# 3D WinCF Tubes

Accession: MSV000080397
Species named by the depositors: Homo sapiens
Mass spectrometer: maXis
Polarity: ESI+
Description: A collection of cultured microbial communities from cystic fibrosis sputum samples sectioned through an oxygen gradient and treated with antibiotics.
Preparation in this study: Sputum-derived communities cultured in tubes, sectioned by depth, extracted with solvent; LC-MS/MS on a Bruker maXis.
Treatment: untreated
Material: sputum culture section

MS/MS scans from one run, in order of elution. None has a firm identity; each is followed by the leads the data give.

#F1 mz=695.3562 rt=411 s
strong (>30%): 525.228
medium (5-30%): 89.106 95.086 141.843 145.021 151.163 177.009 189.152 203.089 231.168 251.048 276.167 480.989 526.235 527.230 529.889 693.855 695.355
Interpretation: Low-mass fragments fit 95.086 C7H11+, 89.106 C4H13N2+. No formula scored well. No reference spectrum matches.

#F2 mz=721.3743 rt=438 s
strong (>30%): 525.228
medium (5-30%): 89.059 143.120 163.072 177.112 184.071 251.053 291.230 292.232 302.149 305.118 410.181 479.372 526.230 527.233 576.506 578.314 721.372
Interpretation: Low-mass fragments fit 89.059 C4H9O2+. No formula scored well. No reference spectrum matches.

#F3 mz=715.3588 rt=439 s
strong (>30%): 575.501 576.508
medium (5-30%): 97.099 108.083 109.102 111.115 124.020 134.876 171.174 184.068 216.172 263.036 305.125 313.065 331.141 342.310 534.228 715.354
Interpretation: Low-mass fragments fit 111.115 C8H15+, 97.099 C7H13+. No formula scored well. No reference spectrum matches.

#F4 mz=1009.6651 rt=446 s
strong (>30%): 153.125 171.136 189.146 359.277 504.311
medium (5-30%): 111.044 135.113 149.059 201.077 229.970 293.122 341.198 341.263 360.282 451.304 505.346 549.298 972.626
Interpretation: Best ion formula, uncertain: C52H97O18+. Another ion of the same compound would help confirm this.

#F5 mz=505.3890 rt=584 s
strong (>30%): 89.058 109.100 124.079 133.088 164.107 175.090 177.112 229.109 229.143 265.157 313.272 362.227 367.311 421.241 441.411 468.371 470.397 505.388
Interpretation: Best ion formula, uncertain: C31H53O5+. A better scan would help confirm this. Much of the strong signal is not assigned to this ion.

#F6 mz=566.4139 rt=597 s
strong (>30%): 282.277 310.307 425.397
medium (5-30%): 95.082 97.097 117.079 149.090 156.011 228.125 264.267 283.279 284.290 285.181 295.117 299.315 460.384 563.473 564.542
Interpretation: Best ion formula, uncertain: C29H61NO7P+. A better scan would help confirm this.
Peak formulas, by exact mass: 425.397: C27H53O3+; 310.307: C20H40NO+; 282.277: C18H36NO+; 264.267: C18H34N+

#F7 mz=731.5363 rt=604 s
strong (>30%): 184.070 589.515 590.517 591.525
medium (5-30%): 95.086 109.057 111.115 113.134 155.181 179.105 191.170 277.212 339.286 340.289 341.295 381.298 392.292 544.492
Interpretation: Mass differences fit C2H8NO4P to 590.517. Low-mass fragments fit 95.086 C7H11+. No formula scored well. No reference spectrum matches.

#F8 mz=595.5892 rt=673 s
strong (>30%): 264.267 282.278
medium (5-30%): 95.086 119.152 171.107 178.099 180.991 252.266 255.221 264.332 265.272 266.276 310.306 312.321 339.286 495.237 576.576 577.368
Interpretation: Low-mass fragments fit 95.086 C7H11+. No formula scored well. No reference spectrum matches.
